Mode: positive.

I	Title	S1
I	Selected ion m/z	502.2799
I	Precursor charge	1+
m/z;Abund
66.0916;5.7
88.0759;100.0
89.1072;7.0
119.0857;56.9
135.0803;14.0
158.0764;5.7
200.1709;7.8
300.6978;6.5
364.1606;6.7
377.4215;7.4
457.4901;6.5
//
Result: Tentative formulas, best first: C28H40NO7+ (51% of fragment height). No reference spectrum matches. It comes off at 5.5 min.

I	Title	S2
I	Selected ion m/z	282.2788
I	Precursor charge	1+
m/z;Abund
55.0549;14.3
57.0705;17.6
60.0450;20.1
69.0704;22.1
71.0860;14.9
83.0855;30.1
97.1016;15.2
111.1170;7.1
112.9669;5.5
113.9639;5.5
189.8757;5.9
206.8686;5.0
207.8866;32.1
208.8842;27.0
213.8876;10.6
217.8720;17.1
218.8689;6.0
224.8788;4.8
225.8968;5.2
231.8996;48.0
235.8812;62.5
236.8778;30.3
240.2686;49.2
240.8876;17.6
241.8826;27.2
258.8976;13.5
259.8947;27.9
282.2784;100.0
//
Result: The ion is C18H36NO+. Much of the strong signal is not assigned to this ion. It comes off at 11.8 min.

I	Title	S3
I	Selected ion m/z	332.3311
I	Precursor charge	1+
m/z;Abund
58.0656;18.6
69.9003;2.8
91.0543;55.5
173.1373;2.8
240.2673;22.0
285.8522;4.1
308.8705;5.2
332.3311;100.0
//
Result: Benzyl-dimethyl-tetradecylammonium, CCCCCCCCCCCCCC[N+](C)(C)Cc1ccccc1 or a close isomer (C23H42N, [M]+). This scan alone may not settle the call. It comes off at 6.8 min.
Chance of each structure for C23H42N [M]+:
Benzyl-dimethyl-tetradecylammonium, CCCCCCCCCCCCCC[N+](C)(C)Cc1ccccc1 (92%)
other (8%)
Peak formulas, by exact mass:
332.3311 = precursor
91.0543 = C7H7+
58.0656 = C3H8N+

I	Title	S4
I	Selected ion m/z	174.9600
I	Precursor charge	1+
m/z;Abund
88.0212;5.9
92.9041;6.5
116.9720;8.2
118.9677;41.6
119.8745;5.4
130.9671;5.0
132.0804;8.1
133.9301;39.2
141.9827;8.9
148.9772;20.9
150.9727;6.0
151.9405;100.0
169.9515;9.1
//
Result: Likely inorganic or metal-containing ion. It comes off at 6.6 min.

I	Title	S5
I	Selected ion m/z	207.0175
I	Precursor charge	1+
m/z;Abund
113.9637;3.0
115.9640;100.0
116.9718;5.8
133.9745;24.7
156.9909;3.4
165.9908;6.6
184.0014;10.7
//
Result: Likely inorganic or metal-containing ion. It comes off at 8.8 min.

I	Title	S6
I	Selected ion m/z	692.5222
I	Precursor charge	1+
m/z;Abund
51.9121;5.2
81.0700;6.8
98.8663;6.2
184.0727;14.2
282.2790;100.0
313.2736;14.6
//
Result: Tentatively LNAPE 16:0/N-16:0, CCCCCCCCCCCCCCCC(=O)NCCOP(=O)(O)OCC(O)COC(=O)CCCCCCCCCCCCCCC or a related isomer (C37H74NO8P, [M+H]+). It comes off at 7.5 min.
Chance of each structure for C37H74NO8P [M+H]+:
LNAPE 16:0/N-16:0, CCCCCCCCCCCCCCCC(=O)NCCOP(=O)(O)OCC(O)COC(=O)CCCCCCCCCCCCCCC (55%)
CCCCCCCCCCCCCCCC(=O)NCCOP(=O)(O)OCC(COCCCCCCCCCCCCCC)OC(C)=O (3%)
other (42%)
Peak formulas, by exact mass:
313.2736 = C19H37O3+
282.2790 = C18H36NO+
184.0727 = C5H15NO4P+
81.0700 = C6H9+

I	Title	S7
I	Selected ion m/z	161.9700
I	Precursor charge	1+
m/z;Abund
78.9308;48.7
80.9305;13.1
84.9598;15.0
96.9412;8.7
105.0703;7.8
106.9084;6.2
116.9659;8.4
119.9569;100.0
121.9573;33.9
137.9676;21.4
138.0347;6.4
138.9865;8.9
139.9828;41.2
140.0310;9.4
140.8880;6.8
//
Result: Likely inorganic or metal-containing ion. It comes off at 3.8 min.

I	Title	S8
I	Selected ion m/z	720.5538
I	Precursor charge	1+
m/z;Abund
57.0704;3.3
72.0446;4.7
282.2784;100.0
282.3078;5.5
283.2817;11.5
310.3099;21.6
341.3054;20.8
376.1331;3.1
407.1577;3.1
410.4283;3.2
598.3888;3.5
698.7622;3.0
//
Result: Ion C39H79NO8P+, likely [M+H]+ of C39H78NO8P; structure open. It comes off at 11.7 min.
Chance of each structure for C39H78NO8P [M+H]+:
CCCCCCCCCCCCCCCCCC(=O)OCC(O)COP(=O)(O)OCCNC(=O)CCCCCCCCCCCCCCC (30%)
CCCCCCCCCCCCCCCC(=O)NCCOP(=O)(O)OCC(COCCCCCCCCCCCCC(C)C)OC(=O)CC (4%)
CCCCCCCCCCCCCCCC(=O)NCCOP(=O)(O)OCC(COCCCCCCCCCCCCCC)OC(=O)CCC (4%)
other (62%)
Peak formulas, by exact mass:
341.3054 = C21H41O3+
310.3099 = C20H40NO+
282.2784 = C18H36NO+
72.0446 = C3H6NO+

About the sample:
Organism: Mus musculus
MS platform: Q Exactive
Run details: extract: methanol-water (1:1); method: C18 reverse phase, positive ESI, Q Exactive; sex: female
Study: ABX 3D Mouse Plates 17-21
